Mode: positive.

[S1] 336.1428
- (145.074,2%)
- (188.079,2%) C8H11N3NaO+
- (214.059,12%) C9H9N3NaO2+
- (215.062,2%)
- (293.135,1%) C15H18N4NaO+ (HNCO lost)
- (319.116,3%) C16H16N4NaO2+ (NH3 lost)
- (320.125,1%)
- (336.143,100%) C16H19N5NaO2+ precursor
Assignment: C16H19N5NaO2+; most likely C16H19N5O2 as [M+Na]+. No structure assigned. Retention 132 s.

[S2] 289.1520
- (84.961,2%)
- (114.092,3%) C6H12NO+
- (145.074,39%) C7H10N2Na+
- (146.078,3%)
- (158.120,5%) C8H16NO2+
- (166.100,2%)
- (189.063,13%) C8H10N2NaO2+
- (237.911,2%)
- (267.887,2%)
- (289.152,100%) C14H22N2NaO3+ precursor
Assignment: Tentative composition C14H22N2NaO3+. Retention 124 s.

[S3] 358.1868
- (122.084,13%)
- (123.092,66%) C7H11N2+
- (149.071,43%) C8H9N2O+
- (149.107,12%) C9H13N2+
- (166.097,30%) C8H12N3O+
- (167.118,100%) C9H15N2O+
- (168.122,10%)
- (193.097,20%) C10H13N2O2+
- (314.161,15%) C16H20N5O2+ (C2H4O lost)
- (358.187,22%) C18H24N5O3+ precursor
Assignment: C18H24N5O3+; most likely C18H23N5O3 as [M+H]+. No structure assigned. Retention 129 s.

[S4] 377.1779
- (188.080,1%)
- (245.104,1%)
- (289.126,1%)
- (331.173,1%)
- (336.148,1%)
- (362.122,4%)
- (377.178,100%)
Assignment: Ion formula C15H30NaO9+; adduct and structure open. This ion alone may not settle the call. Retention 136 s.

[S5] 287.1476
- (90.978,3%) C3NaO2+
- (158.118,5%) C8H16NO2+
- (214.059,57%) C9H9N3NaO2+ (C4H11N lost)
- (215.065,8%)
- (215.084,3%)
- (237.912,4%)
- (263.909,3%)
- (270.126,3%)
- (272.140,6%)
- (287.148,100%) C13H20N4NaO2+ precursor
Assignment: Tentative composition C13H20N4NaO2+. This ion alone may not settle the call. Retention 131 s.

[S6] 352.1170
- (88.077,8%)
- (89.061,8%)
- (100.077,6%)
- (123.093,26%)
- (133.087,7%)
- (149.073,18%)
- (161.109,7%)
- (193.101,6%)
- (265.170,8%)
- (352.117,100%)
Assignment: Small ions: 123.093 C7H11N2+, 89.061 C4H9O2+, 88.077 C4H10NO+. Candidate ion formulas, none certain: C12H22N3O7S+ 0.21; C13H23NO8P+ 0.10. Retention 131 s.

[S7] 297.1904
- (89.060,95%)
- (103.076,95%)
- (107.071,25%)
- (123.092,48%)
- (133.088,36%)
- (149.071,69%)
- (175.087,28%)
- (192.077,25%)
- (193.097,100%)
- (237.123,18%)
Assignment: Ion formula C13H29O7+; adduct and structure open. Much of the strong signal is not assigned to this ion. Retention 121 s.

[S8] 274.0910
- (126.092,12%) C7H12NO+
- (163.028,12%)
- (188.079,39%)
- (214.059,57%) C9H9N3NaO2+ (CH4N2O lost)
- (215.066,6%)
- (231.085,34%) C9H12N4NaO2+ (HNCO lost)
- (232.091,4%)
- (257.064,49%) C10H10N4NaO3+ (NH3 lost)
- (258.067,6%)
- (274.091,100%) C10H13N5NaO3+ precursor
Assignment: Tentative composition C10H13N5NaO3+. Retention 117 s.

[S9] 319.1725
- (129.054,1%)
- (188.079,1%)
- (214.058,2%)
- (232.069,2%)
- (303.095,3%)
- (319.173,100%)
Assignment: Ion formula C13H28NaO7+; adduct and structure open. This ion alone may not settle the call. Retention 126 s.

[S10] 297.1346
- (89.060,8%)
- (107.072,10%)
- (123.092,10%) C7H11N2+
- (149.071,100%) C8H9N2O+
- (150.075,7%)
- (192.077,30%) C9H10N3O2+
- (193.100,8%)
- (219.076,9%)
- (236.103,8%)
- (255.134,9%)
Assignment: Tentative composition C16H17N4O2+. This ion alone may not settle the call. Retention 130 s.

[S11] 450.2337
- (83.050,5%) C5H7O+
- (111.044,15%) C6H7O2+
- (140.069,3%)
- (155.070,100%)
- (156.076,12%)
- (173.081,24%) C8H13O4+
- (217.107,19%) C10H17O5+
- (389.188,10%)
- (433.207,90%) C20H33O10+ (NH3 lost)
- (434.210,27%)
Assignment: [M+NH4]+ of C20H32O10, probably 1,4,7,14,17,20-hexaoxacyclohexacosane-8,13,21,26-tetrone, O=C1CCCCC(=O)OCCOCCOC(=O)CCCCC(=O)OCCOCCO1. Class: Carboxylic acids and derivatives. Retention 117 s.
Structure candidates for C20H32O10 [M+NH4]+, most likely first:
1,4,7,14,17,20-hexaoxacyclohexacosane-8,13,21,26-tetrone, O=C1CCCCC(=O)OCCOCCOC(=O)CCCCC(=O)OCCOCCO1 0.74
not listed 0.26

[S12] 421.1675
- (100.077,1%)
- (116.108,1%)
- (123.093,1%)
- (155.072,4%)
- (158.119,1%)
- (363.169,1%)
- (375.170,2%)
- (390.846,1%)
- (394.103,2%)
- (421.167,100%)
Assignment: Small ions: 158.119 C8H16NO2+, 123.093 C7H11N2+. Retention 130 s.

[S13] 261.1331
- (83.050,10%) C5H7O+
- (111.044,15%) C6H7O2+
- (127.075,9%) C7H11O2+
- (129.055,7%) C6H9O3+
- (155.070,100%)
- (156.074,10%)
- (173.081,28%) C8H13O4+ (C4H8O2 lost)
- (217.107,6%) C10H17O5+ (C2H4O lost)
- (244.072,14%)
- (261.133,31%) C12H21O6+ precursor
Assignment: Tentative composition C12H21O6+. Retention 130 s.
Structure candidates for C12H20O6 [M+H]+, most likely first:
1,4,7,10-tetraoxacyclohexadecane-11,16-dione, O=C1CCCCC(=O)OCCOCCOCCO1 0.48
not listed 0.52

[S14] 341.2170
- (87.045,7%) C4H7O2+
- (89.060,90%) C4H9O2+
- (103.076,100%) C5H11O2+
- (133.086,45%)
- (143.094,10%)
- (147.102,24%) C7H15O3+
- (149.071,32%)
- (175.086,16%)
- (177.112,8%) C8H17O4+
- (193.097,31%)
Assignment: C15H33O8+; most likely C15H32O8 as [M+H]+. No structure assigned. Class: Organooxygen compounds. Retention 132 s.
Structure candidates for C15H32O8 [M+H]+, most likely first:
COCCOCCOCCOCCOCCOCCOCCO 0.27
not listed 0.73

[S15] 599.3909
- (84.081,23%) C5H10N+
- (123.117,24%) C9H15+
- (159.068,13%)
- (184.170,68%) C11H22NO+
- (202.111,13%)
- (216.123,68%) C10H18NO4+
- (217.130,12%)
- (298.206,27%)
- (336.142,19%)
- (599.391,100%) C31H55N2O9+ precursor
Assignment: Tentative composition C31H55N2O9+. Retention 132 s.

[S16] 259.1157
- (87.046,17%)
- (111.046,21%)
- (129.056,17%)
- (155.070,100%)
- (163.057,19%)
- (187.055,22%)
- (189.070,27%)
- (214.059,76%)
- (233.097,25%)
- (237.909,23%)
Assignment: Losses from the precursor: C2H7N to 214.059. Small ions: 87.046 C4H7O2+. Retention 116 s.

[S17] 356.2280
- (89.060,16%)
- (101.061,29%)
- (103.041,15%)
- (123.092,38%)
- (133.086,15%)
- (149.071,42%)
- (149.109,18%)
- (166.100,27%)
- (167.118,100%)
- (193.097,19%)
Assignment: Tentative composition C15H34NO8+. This spectrum alone may not be enough to confirm it. Much of the strong signal is not assigned to this ion. Retention 125 s.

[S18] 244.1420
- (84.961,11%)
- (111.045,2%)
- (114.092,32%) C6H12NO+
- (120.982,2%)
- (155.072,8%)
- (158.120,7%)
- (164.109,3%) C10H14NO+ (C2H5N2Na lost)
- (217.136,2%)
- (221.933,2%)
- (244.142,100%) C12H19N3NaO+ precursor
Assignment: C12H19N3NaO+; most likely C12H19N3O as [M+Na]+. No structure assigned. This ion alone may not settle the call. Retention 120 s.

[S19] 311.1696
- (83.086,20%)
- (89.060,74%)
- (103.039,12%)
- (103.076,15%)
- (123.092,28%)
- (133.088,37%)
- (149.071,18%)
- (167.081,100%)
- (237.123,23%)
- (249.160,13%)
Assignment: Tentative composition C13H27O8+. Much of the strong signal is not assigned to this ion. Retention 122 s.

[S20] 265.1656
- (75.100,20%)
- (100.076,53%) C5H10NO+
- (102.055,8%) C4H8NO2+
- (149.071,5%) C8H9N2O+
- (167.082,7%) C8H11N2O2+ (C5H10N2 lost)
- (184.133,16%) C10H18NO2+ (C3H3N3 lost)
- (192.077,7%) C9H10N3O2+ (C4H11N lost)
- (248.139,35%) C13H18N3O2+ (NH3 lost)
- (249.143,7%)
- (265.166,100%) C13H21N4O2+ precursor
Assignment: C13H21N4O2+; most likely C13H20N4O2 as [M+H]+. No structure assigned. Retention 135 s.

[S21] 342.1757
- (87.045,45%) C4H7O2+
- (89.060,79%) C4H9O2+
- (103.041,100%) C4H7O3+
- (103.076,60%) C5H11O2+
- (117.055,58%) C5H9O3+
- (133.086,45%)
- (149.073,95%)
- (192.077,42%)
- (193.100,49%)
- (255.134,55%)
Assignment: Tentative composition C13H28NO9+. This scan alone may not settle the call. Retention 128 s.

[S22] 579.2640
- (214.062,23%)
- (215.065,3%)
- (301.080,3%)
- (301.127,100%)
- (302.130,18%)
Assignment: Tentative composition C24H44NaO14+. This ion alone may not settle the call. Retention 118 s.

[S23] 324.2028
- (87.045,4%)
- (88.076,100%)
- (89.061,4%) C4H9O2+
- (89.080,5%)
- (103.041,7%) C4H7O3+
- (192.077,29%)
- (217.111,4%)
- (262.118,4%)
- (279.145,48%) C12H23O7+ (C2H7N lost)
- (280.148,9%)
Assignment: Ion formula C14H30NO7+; adduct and structure open. This scan alone may not settle the call. Retention 121 s.

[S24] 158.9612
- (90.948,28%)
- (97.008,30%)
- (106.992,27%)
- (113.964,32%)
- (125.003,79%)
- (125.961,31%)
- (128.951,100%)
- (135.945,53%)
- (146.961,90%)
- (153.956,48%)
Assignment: Reads as inorganic or metal-containing ion. Retention 119 s.

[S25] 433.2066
- (83.050,7%) C5H7O+
- (111.044,15%) C6H7O2+
- (127.076,4%) C7H11O2+
- (129.055,5%) C6H9O3+
- (155.070,100%)
- (156.074,10%)
- (173.081,22%) C8H13O4+
- (217.107,17%) C10H17O5+
- (389.180,9%) C18H29O9+ (C2H4O lost)
- (433.207,36%) C20H33O10+ precursor
Assignment: Tentatively 1,4,7,14,17,20-hexaoxacyclohexacosane-8,13,21,26-tetrone, O=C1CCCCC(=O)OCCOCCOC(=O)CCCCC(=O)OCCOCCO1 (C20H32O10, [M+H]+). Class: Carboxylic acids and derivatives. Retention 129 s.
Structure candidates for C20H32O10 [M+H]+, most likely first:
1,4,7,14,17,20-hexaoxacyclohexacosane-8,13,21,26-tetrone, O=C1CCCCC(=O)OCCOCCOC(=O)CCCCC(=O)OCCOCCO1 0.67
not listed 0.33

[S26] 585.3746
- (84.081,15%) C5H10N+
- (102.092,100%) C5H12NO+
- (103.096,6%)
- (123.117,14%) C9H15+
- (184.171,4%) C11H22NO+
- (202.107,37%) C9H16NO4+
- (284.185,18%) C15H26NO4+
- (285.192,3%)
- (385.276,9%)
- (585.374,87%) C30H53N2O9+ precursor
Assignment: Tentative composition C30H53N2O9+. Retention 120 s.
Structure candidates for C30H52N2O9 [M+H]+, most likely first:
CC1(C)CC(OC(=O)CCC(=O)OC2CC(C)(C)N(CCOC(=O)CCC(=O)O)C(C)(C)C2)CC(C)(C)N1CCO (in silico) 0.10
not listed 0.90

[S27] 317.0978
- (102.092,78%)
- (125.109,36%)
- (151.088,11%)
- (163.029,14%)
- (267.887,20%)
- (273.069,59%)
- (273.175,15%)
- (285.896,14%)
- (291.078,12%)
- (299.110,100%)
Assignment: Small ions: 125.109 C7H13N2+. Retention 116 s.

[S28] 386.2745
- (87.045,10%) C4H7O2+
- (89.060,81%) C4H9O2+
- (103.039,24%) C4H7O3+
- (103.076,100%) C5H11O2+
- (133.086,75%)
- (147.102,54%) C7H15O3+
- (177.112,24%) C8H17O4+
- (341.217,73%) C15H33O8+ (C2H7N lost)
- (342.220,14%)
- (386.275,51%) C17H40NO8+ precursor
Assignment: Tentative composition C17H40NO8+. Retention 135 s.

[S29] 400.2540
- (87.045,47%) C4H7O2+
- (89.060,100%) C4H9O2+
- (101.061,87%) C5H9O2+
- (103.041,36%) C4H7O3+
- (103.076,76%) C5H11O2+
- (133.086,94%)
- (149.071,40%)
- (167.120,31%)
- (177.115,30%)
- (211.147,35%) C16H19+
Assignment: Tentative composition C17H38NO9+. This scan alone may not settle the call. Retention 137 s.

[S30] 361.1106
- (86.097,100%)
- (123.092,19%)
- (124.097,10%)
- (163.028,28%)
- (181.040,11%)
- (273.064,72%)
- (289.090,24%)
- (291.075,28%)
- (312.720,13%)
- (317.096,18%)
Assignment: Small ions: 123.092 C7H11N2+, 86.097 C5H12N+. Retention 128 s.

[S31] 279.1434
- (88.076,8%)
- (101.060,9%) C5H9O2+
- (111.044,26%) C6H7O2+
- (129.055,11%) C6H9O3+
- (155.070,69%)
- (173.081,100%) C8H13O4+
- (174.087,12%)
- (217.107,32%) C10H17O5+ (C2H6O2 lost)
- (219.076,8%)
- (261.133,35%) C12H21O6+ (H2O lost)
Assignment: [M+H]+ of C12H22O7; a weak lead is O=C(CCCCC(=O)OCCOCCO)OCCO or something close to it. Retention 128 s.
Structure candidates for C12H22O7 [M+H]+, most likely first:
O=C(CCCCC(=O)OCCOCCO)OCCO 0.27
6-[2-[2-(2-hydroxyethoxy)ethoxy]ethoxy]-6-oxohexanoic acid, O=C(O)CCCCC(=O)OCCOCCOCCO 0.03
not listed 0.70

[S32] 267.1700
- (83.086,31%) C6H11+
- (106.065,3%)
- (123.092,3%)
- (124.076,3%)
- (149.071,38%) C8H9N2O+
- (150.075,4%)
- (167.081,100%) C8H11N2O2+
- (168.085,10%)
- (193.097,3%)
- (249.160,2%)
Assignment: Tentative composition C14H23N2O3+. Retention 123 s.

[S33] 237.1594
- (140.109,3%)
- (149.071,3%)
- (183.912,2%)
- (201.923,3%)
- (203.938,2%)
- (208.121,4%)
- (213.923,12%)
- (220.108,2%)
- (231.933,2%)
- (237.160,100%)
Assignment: Tentative composition C13H21N2O2+. This scan alone may not settle the call. Retention 119 s.

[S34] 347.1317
- (96.876,1%)
- (155.071,1%)
- (187.060,1%)
- (233.072,1%)
- (259.083,1%) C11H15O7+ (C2H9NaO2 lost)
- (279.085,1%)
- (301.130,1%)
- (303.106,2%)
- (307.137,1%)
- (347.131,100%) C13H24NaO9+ precursor
Assignment: C13H24NaO9+; most likely C13H24O9 as [M+Na]+. No structure assigned. This ion alone may not settle the call. Retention 117 s.

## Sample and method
Organism or sample type: Homo sapiens
Mass spectrometer: Q Exactive
Study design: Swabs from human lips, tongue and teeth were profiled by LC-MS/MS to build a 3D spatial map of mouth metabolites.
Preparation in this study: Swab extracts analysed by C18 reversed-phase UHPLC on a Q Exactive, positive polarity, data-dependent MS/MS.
Method: C18 RP-UHPLC, Q Exactive, positive mode
Material: mouth swab
Title: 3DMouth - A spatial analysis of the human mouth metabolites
